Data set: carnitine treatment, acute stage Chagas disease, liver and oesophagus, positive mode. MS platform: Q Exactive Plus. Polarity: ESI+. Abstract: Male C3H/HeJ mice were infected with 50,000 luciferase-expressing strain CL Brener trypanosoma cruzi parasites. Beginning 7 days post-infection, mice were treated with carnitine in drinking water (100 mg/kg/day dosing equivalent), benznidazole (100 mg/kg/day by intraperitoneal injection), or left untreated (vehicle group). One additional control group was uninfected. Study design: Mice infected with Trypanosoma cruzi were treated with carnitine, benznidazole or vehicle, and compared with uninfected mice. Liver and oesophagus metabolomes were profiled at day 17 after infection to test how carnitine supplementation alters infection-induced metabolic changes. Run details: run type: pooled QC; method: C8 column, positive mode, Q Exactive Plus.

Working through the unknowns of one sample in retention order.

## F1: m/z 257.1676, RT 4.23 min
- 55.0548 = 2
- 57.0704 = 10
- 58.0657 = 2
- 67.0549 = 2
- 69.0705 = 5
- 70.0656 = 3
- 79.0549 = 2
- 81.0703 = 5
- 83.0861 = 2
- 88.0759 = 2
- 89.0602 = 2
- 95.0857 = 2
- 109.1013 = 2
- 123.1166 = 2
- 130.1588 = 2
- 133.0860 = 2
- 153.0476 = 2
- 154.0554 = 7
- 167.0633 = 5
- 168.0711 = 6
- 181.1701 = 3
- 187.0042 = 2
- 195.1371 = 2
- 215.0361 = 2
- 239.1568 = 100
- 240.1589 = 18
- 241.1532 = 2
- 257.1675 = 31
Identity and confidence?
Mass differences fit H2O to 239.1568. Tentative formulas, best first: C13H25N2OS+ (score 0.88, explains 77%). The first would be C13H24N2OS as [M+H]+. Assuming C13H25N2OS+: fragment formulas: 239.1568 C13H23N2S+, 81.0703 C6H9+, 69.0705 C5H9+, 57.0704 C4H9+. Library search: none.

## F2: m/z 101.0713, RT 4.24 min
- 55.0549 = 6
- 56.0502 = 11 = C3H6N+ (CH3NO lost)
- 57.0455 = 2
- 57.0705 = 6
- 58.0294 = 3
- 58.0532 = 2
- 58.0658 = 9 = C3H8N+ (HNCO lost)
- 59.0610 = 100 = C2H7N2+ (C2H2O lost)
- 60.0450 = 8 = C2H6NO+ (C2H3N lost)
- 60.0644 = 2
- 69.8979 = 1
- 72.0449 = 2
- 72.0687 = 1
- 72.0813 = 3
- 74.0605 = 2
- 74.0969 = 3
- 82.0655 = 6
- 83.0132 = 2
- 83.0859 = 9
- 84.0812 = 2
- 85.0288 = 2
- 99.0556 = 5
- 99.0919 = 3
- 101.0711 = 6 = precursor
Which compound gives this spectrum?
Likely formula C4H8N2O ([M+H]+, ion C4H9N2O+).

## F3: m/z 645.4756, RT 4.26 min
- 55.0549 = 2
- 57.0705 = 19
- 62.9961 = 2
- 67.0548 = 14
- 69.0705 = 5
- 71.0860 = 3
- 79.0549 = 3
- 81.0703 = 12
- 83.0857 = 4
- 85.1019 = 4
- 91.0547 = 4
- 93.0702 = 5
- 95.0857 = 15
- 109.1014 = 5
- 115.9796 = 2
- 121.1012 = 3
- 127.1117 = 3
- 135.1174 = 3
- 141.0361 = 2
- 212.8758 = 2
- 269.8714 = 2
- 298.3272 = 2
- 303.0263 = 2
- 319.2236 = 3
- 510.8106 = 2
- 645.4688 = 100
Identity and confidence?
Tentative formulas, best first: C36H69O7S+ (score 0.81, explains 86%). The first would be C36H68O7S as [M+H]+. Assuming C36H69O7S+: fragment formulas: 141.0361 C7H9OS+, 135.1174 C10H15+, 127.1117 C8H15O+, 121.1012 C9H13+, 109.1014 C8H13+, 95.0857 C7H11+, 93.0702 C7H9+, 91.0547 C7H7+, 85.1019 C6H13+, 83.0857 C6H11+, 81.0703 C6H9+, 79.0549 C6H7+, 71.0860 C5H11+, 69.0705 C5H9+, 67.0548 C5H7+, 57.0705 C4H9+, 55.0549 C4H7+. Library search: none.

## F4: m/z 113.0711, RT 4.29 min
- 54.0345 = 14 = C3H4N+ (C2H5NO lost)
- 55.0549 = 3
- 56.0501 = 4
- 58.0658 = 4
- 60.0451 = 3
- 68.0500 = 7 = C4H6N+ (CH3NO lost)
- 69.0451 = 4
- 69.0705 = 8
- 70.0293 = 8 = C3H4NO+ (C2H5N lost)
- 70.0657 = 38 = C4H8N+ (HNCO lost)
- 71.0609 = 8 = C3H7N2+ (C2H2O lost)
- 72.0813 = 6
- 79.0547 = 7
- 83.0608 = 100 = C4H7N2+ (CH2O lost)
- 84.0640 = 5
- 85.0764 = 9 = C4H9N2+ (CO lost)
- 86.0604 = 6 = C4H8NO+ (HCN lost)
- 88.0046 = 3
- 89.0023 = 4
- 95.0606 = 13 = C5H7N2+ (H2O lost)
- 96.0083 = 4
- 96.0810 = 10
- 97.0097 = 2
- 97.0645 = 2
- 98.0077 = 2
- 111.0554 = 2
- 111.0918 = 29
- 113.0711 = 12 = precursor
What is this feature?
Likely formula C5H8N2O ([M+H]+, ion C5H9N2O+).
Structure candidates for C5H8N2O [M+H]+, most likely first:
  2H-pyrimidin-1-ylmethanol, OCN1C=CC=NC1, p=0.05
  3-(2-oxoethylamino)propanenitrile, N#CCCNCC=O, p=0.05
  other, p=0.90

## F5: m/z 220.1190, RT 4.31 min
- 55.0549 = 43 = C4H7+
- 57.0705 = 86 = C4H9+
- 70.0658 = 22 = C4H8N+
- 79.0546 = 20 = C6H7+
- 80.9482 = 43
- 82.9452 = 52
- 89.0601 = 100
- 91.0544 = 22 = C7H7+
- 93.0702 = 22 = C7H9+
- 95.0605 = 48 = C5H7N2+
- 109.0761 = 51 = C6H9N2+
- 110.0713 = 53 = C5H8N3+
- 111.0917 = 45 = C6H11N2+
- 112.0871 = 85 = C5H10N3+
- 113.0595 = 45
- 113.9636 = 21
- 121.1008 = 20
- 124.0876 = 39 = C6H10N3+ (C4H4N2O lost)
- 136.0867 = 83 = C7H10N3+ (C3H4N2O lost)
- 137.0819 = 79 = C6H9N4+ (C4H5NO lost)
- 161.0817 = 51 = C8H9N4+ (C2H5NO lost)
- 177.0478 = 53
- 177.1129 = 57
- 178.1087 = 94 = C8H12N5+ (C2H2O lost)
- 179.0926 = 75 = C8H11N4O+ (C2H3N lost)
- 179.1279 = 21
- 203.1434 = 21
- 220.1172 = 55 = precursor
What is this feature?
Ion formula C10H14N5O+; adduct and structure open. Another ion of the same compound would help confirm this.

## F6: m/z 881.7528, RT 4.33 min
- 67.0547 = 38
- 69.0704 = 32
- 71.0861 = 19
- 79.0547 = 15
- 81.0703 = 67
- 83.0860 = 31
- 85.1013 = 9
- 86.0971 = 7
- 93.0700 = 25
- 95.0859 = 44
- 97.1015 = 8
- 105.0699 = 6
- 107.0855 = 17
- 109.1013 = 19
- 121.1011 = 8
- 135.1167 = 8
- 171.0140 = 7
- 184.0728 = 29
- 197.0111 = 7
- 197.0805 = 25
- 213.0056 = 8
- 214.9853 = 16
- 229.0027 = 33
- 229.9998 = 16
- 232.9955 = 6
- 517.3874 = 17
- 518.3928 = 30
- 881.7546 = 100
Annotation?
Low-mass fragments fit 135.1167 C10H15+, 121.1011 C9H13+, 109.1013 C8H13+, 107.0855 C8H11+, 105.0699 C8H9+, 97.1015 C7H13+, 95.0859 C7H11+, 93.0700 C7H9+, 86.0971 C5H12N+, 85.1013 C6H13+, 83.0860 C6H11+, 81.0703 C6H9+, 79.0547 C6H7+, 71.0861 C5H11+, 69.0704 C5H9+, 67.0547 C5H7+. Formula: undetermined. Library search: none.

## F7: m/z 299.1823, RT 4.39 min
- 55.0549 = 5 = C4H7+
- 57.0706 = 15 = C4H9+
- 58.0657 = 3
- 59.0498 = 3 = C3H7O+
- 67.0546 = 4 = C5H7+
- 81.0704 = 7 = C6H9+
- 83.0856 = 5 = C6H11+
- 87.0444 = 13 = C4H7O2+
- 88.0219 = 3
- 89.0601 = 12 = C4H9O2+
- 93.0699 = 4 = C7H9+
- 95.0859 = 3 = C7H11+
- 97.1017 = 4 = C7H13+
- 99.0032 = 3
- 100.0756 = 4
- 105.0704 = 3 = C8H9+
- 107.0858 = 4 = C8H11+
- 121.1009 = 3 = C9H13+
- 133.0860 = 4 = C6H13O3+
- 133.8334 = 4
- 135.1166 = 4 = C10H15+
- 164.1282 = 3
- 207.7657 = 3
- 255.1313 = 5
- 283.1757 = 5
- 299.1822 = 100 = precursor
Identity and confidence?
Best ion formula, uncertain: C14H28NaO5+. This scan alone may not settle the call.
Structure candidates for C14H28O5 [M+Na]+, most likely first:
  2,3,14-trihydroxytetradecanoic acid, O=C(O)C(O)C(O)CCCCCCCCCCCO, p=0.12
  other, p=0.88

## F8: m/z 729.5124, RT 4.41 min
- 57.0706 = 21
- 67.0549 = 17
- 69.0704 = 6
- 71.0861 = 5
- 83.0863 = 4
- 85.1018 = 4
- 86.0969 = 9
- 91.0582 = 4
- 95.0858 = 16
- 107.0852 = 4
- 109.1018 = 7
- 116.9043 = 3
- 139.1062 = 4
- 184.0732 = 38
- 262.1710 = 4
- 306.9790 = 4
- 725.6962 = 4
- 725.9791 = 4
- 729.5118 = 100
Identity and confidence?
Low-mass fragments fit 109.1018 C8H13+, 107.0852 C8H11+, 95.0858 C7H11+, 86.0969 C5H12N+, 85.1018 C6H13+, 83.0863 C6H11+, 71.0861 C5H11+, 69.0704 C5H9+, 67.0549 C5H7+, 57.0706 C4H9+. Formula: undetermined. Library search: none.

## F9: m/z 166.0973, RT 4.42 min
- 56.0502 = 4
- 59.0610 = 8 = C2H7N2+
- 66.0343 = 3
- 69.9004 = 3
- 81.0451 = 4
- 83.0244 = 8 = C3H3N2O+ (C5H9N lost)
- 83.0608 = 27 = C4H7N2+ (C4H5NO lost)
- 84.0447 = 6 = C4H6NO+ (C4H6N2 lost)
- 84.9601 = 3
- 97.0763 = 4
- 103.0543 = 3
- 107.0605 = 13 = C6H7N2+ (C2H5NO lost)
- 109.0763 = 6 = C6H9N2+ (C2H3NO lost)
- 120.0808 = 60
- 121.0843 = 5
- 122.0712 = 6 = C6H8N3+ (C2H4O lost)
- 123.0802 = 3
- 123.0917 = 4 = C7H11N2+ (HNCO lost)
- 124.0512 = 3
- 124.0869 = 100 = C6H10N3+ (C2H2O lost)
- 125.0712 = 8 = C6H9N2O+ (C2H3N lost)
- 125.0821 = 56
- 126.0663 = 3
- 135.1040 = 4
- 148.0866 = 16 = C8H10N3+ (H2O lost)
- 150.1025 = 5
- 164.1429 = 5
- 166.0971 = 31 = precursor
What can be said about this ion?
Likely formula C8H11N3O ([M+H]+, ion C8H12N3O+).
Structure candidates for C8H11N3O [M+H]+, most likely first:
  N-(4,6-dimethylpyrimidin-2-yl)acetamide, CC(=O)Nc1nc(C)cc(C)n1, p=0.10
  other, p=0.90

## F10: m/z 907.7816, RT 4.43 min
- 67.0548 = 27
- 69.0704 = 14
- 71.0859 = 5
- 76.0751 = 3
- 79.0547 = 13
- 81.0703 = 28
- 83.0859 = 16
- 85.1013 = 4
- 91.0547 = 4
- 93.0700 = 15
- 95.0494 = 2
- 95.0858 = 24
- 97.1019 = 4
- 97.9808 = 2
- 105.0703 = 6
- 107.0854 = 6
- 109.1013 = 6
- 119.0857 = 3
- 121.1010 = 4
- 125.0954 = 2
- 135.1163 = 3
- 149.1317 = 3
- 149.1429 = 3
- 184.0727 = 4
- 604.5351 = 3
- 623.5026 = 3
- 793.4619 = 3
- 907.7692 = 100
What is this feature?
Low-mass fragments fit 149.1317 C11H17+, 135.1163 C10H15+, 121.1010 C9H13+, 119.0857 C9H11+, 109.1013 C8H13+, 107.0854 C8H11+, 105.0703 C8H9+, 97.1019 C7H13+, 95.0858 C7H11+, 95.0494 C6H7O+, 93.0700 C7H9+, 91.0547 C7H7+, 85.1013 C6H13+, 83.0859 C6H11+, 81.0703 C6H9+, 79.0547 C6H7+, 76.0751 C3H10NO+, 71.0859 C5H11+, 69.0704 C5H9+, 67.0548 C5H7+. Formula: undetermined. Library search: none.

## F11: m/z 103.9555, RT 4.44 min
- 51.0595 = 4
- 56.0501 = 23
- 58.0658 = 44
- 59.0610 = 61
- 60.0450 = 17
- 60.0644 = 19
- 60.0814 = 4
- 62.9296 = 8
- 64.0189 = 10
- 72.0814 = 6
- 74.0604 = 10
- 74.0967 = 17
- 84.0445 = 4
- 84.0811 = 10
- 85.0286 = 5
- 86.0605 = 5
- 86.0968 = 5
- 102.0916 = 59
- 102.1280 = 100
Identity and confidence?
Formula: undetermined. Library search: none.

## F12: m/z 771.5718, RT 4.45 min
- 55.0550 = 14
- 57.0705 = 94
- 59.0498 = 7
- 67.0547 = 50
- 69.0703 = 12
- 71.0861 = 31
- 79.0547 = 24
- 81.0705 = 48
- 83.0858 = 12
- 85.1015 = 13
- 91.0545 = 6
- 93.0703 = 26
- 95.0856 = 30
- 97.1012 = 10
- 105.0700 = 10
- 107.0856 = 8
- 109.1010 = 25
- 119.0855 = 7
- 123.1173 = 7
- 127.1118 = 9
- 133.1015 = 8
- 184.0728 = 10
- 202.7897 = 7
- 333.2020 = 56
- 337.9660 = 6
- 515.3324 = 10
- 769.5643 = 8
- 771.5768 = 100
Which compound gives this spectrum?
Low-mass fragments fit 133.1015 C10H13+, 127.1118 C8H15O+, 123.1173 C9H15+, 119.0855 C9H11+, 109.1010 C8H13+, 107.0856 C8H11+, 105.0700 C8H9+, 97.1012 C7H13+, 95.0856 C7H11+, 93.0703 C7H9+, 91.0545 C7H7+, 85.1015 C6H13+, 83.0858 C6H11+, 81.0705 C6H9+, 79.0547 C6H7+, 71.0861 C5H11+, 69.0703 C5H9+, 67.0547 C5H7+, 59.0498 C3H7O+, 57.0705 C4H9+, 55.0550 C4H7+. Formula: undetermined. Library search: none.

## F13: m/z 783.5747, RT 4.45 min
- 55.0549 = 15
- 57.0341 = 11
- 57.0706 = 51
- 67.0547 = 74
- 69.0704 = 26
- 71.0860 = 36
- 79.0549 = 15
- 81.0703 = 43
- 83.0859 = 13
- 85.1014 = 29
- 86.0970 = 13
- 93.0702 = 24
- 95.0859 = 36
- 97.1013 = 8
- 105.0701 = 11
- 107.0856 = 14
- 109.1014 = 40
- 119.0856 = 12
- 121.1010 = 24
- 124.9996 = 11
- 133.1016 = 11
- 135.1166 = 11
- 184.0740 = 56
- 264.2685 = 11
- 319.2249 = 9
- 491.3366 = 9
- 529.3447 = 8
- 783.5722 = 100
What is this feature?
Low-mass fragments fit 135.1166 C10H15+, 133.1016 C10H13+, 121.1010 C9H13+, 119.0856 C9H11+, 109.1014 C8H13+, 107.0856 C8H11+, 105.0701 C8H9+, 97.1013 C7H13+, 95.0859 C7H11+, 93.0702 C7H9+, 86.0970 C5H12N+, 85.1014 C6H13+, 83.0859 C6H11+, 81.0703 C6H9+, 79.0549 C6H7+, 71.0860 C5H11+, 69.0704 C5H9+, 67.0547 C5H7+, 57.0706 C4H9+, 57.0341 C3H5O+, 55.0549 C4H7+. Formula: undetermined. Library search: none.

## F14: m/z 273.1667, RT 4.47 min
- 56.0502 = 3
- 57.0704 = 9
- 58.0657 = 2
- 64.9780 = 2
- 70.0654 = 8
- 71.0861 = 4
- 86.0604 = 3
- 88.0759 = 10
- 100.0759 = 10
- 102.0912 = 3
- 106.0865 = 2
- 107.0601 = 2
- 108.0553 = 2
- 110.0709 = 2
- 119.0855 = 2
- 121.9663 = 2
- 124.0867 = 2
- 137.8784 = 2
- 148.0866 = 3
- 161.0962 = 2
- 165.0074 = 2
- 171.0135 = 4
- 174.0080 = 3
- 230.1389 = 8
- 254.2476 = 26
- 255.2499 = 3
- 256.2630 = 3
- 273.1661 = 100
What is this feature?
Low-mass fragments fit 148.0866 C8H10N3+, 124.0867 C6H10N3+, 119.0855 C9H11+, 110.0709 C5H8N3+, 108.0553 C5H6N3+, 107.0601 C6H7N2+, 106.0865 C4H12NO2+, 71.0861 C5H11+, 70.0654 C4H8N+, 58.0657 C3H8N+, 57.0704 C4H9+, 56.0502 C3H6N+. Formula: undetermined. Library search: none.

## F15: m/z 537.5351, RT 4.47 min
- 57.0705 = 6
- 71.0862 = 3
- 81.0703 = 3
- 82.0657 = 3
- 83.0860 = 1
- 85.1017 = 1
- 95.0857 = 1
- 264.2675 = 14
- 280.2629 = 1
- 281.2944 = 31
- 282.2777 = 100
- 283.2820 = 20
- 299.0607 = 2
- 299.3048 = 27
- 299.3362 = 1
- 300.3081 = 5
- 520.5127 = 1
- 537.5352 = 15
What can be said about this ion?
Ion formula C34H69N2O2+; adduct and structure open.

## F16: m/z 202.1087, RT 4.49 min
- 57.0706 = 6 = C4H9+
- 66.0344 = 6 = C4H4N+
- 68.0501 = 6 = C4H6N+
- 74.0969 = 7
- 79.0294 = 10 = C4H3N2+
- 81.0452 = 5 = C4H5N2+
- 86.0968 = 12
- 93.0450 = 12 = C5H5N2+
- 95.0608 = 6 = C5H7N2+
- 114.0550 = 6
- 119.0601 = 6 = C7H7N2+ (C3H5N3 lost)
- 120.0557 = 30 = C6H6N3+ (C4H6N2 lost)
- 121.0631 = 7
- 121.9661 = 6
- 122.0712 = 10 = C6H8N3+ (C4H4N2 lost)
- 134.0711 = 10 = C7H8N3+ (C3H4N2 lost)
- 136.0505 = 5
- 136.0865 = 5 = C7H10N3+ (C3H2N2 lost)
- 154.1586 = 7
- 160.0737 = 6
- 161.0819 = 100 = C8H9N4+ (C2H3N lost)
- 162.0877 = 8
- 163.0971 = 6 = C8H11N4+ (C2HN lost)
- 179.0064 = 6
- 179.0925 = 15
- 200.1640 = 5
- 200.2366 = 20
- 202.1086 = 38 = precursor
Annotation?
Best ion formula, uncertain: C10H12N5+.

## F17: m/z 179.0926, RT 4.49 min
- 56.0138 = 12 = C2H2NO+
- 58.0657 = 6 = C3H8N+
- 68.0500 = 12 = C4H6N+
- 69.0452 = 7 = C3H5N2+
- 83.0609 = 6 = C4H7N2+ (C4H4N2O lost)
- 88.0219 = 20
- 91.0546 = 9
- 95.0606 = 31 = C5H7N2+ (C3H4N2O lost)
- 96.0559 = 9 = C4H6N3+ (C4H5NO lost)
- 97.0398 = 10 = C4H5N2O+ (C4H6N2 lost)
- 97.0764 = 9 = C5H9N2+ (C3H2N2O lost)
- 98.0715 = 5 = C4H8N3+ (C4H3NO lost)
- 99.0556 = 5 = C4H7N2O+ (C4H4N2 lost)
- 110.0715 = 14 = C5H8N3+ (C3H3NO lost)
- 111.9684 = 8
- 112.0871 = 5 = C5H10N3+ (C3HNO lost)
- 116.9719 = 13
- 119.0492 = 12
- 120.0558 = 8 = C6H6N3+ (C2H5NO lost)
- 122.0713 = 8 = C6H8N3+ (C2H3NO lost)
- 136.0868 = 16 = C7H10N3+ (HNCO lost)
- 137.0820 = 100 = C6H9N4+ (C2H2O lost)
- 138.1022 = 11
- 139.0974 = 8
- 139.9876 = 10
- 161.0815 = 5 = C8H9N4+ (H2O lost)
- 164.0397 = 6
- 179.0926 = 26 = precursor
Identity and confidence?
Likely formula C8H10N4O ([M+H]+, ion C8H11N4O+).

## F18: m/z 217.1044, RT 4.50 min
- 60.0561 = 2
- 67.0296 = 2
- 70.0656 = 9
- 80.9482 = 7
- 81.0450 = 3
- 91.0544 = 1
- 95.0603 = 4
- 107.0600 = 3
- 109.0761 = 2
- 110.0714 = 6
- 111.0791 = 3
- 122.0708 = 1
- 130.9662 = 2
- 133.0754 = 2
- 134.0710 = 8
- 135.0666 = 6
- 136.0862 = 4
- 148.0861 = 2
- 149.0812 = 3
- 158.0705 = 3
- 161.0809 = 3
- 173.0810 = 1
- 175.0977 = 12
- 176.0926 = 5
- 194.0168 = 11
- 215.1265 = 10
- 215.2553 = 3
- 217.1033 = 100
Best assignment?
Low-mass fragments fit 148.0861 C8H10N3+, 136.0862 C7H10N3+, 135.0666 C6H7N4+, 134.0710 C7H8N3+, 133.0754 C8H9N2+, 122.0708 C6H8N3+, 109.0761 C6H9N2+, 107.0600 C6H7N2+, 95.0603 C5H7N2+, 91.0544 C7H7+, 81.0450 C4H5N2+. Formula: undetermined. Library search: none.

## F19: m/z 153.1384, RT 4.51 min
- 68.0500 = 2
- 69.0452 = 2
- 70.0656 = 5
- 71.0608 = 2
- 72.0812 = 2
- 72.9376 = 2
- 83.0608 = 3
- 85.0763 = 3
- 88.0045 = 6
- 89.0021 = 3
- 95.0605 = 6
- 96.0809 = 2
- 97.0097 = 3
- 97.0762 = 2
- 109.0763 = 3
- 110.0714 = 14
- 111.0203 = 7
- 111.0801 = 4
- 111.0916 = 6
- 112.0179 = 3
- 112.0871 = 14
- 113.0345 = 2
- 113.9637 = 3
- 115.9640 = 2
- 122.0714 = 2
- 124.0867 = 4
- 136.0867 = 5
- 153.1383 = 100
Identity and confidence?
Ion formula C9H17N2+; adduct and structure open. This scan alone may not settle the call.
